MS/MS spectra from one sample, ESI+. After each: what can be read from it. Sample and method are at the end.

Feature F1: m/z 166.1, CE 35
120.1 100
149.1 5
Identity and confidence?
Ion formula probably C9H12NO2+. This scan alone may not settle the call. tR 14.1 min.

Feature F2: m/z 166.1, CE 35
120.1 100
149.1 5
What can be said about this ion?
The ion is C9H12NO2+. This scan alone may not settle the call. tR 14.1 min.

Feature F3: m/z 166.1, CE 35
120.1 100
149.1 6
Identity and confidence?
Ion formula probably C9H12NO2+. This scan alone may not settle the call. tR 14.2 min.

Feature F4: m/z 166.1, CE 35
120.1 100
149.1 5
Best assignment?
Ion formula probably C9H12NO2+. This scan alone may not settle the call. tR 14.2 min.

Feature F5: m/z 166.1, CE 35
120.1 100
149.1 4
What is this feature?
Ion formula probably C9H12NO2+. This scan alone may not settle the call. tR 14.2 min.

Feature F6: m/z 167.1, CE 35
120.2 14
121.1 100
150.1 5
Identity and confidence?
Ion formula probably C9H12NO2+. What was isolated is the M+1 isotope of that ion. tR 14.2 min.

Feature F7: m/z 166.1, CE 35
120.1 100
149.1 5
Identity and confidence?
Ion formula probably C9H12NO2+. tR 14.2 min.

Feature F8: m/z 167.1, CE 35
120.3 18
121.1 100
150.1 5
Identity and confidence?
Ion formula probably C9H12NO2+. What was isolated is the M+1 isotope of that ion. tR 14.3 min.

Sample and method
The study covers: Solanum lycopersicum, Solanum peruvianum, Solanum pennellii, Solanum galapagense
Instrument: LTQ-FT (Thermo Fisher Scientific)
Run details: tissue: fruit; cultivar: LA1408; organism: Solanum galapagense
Data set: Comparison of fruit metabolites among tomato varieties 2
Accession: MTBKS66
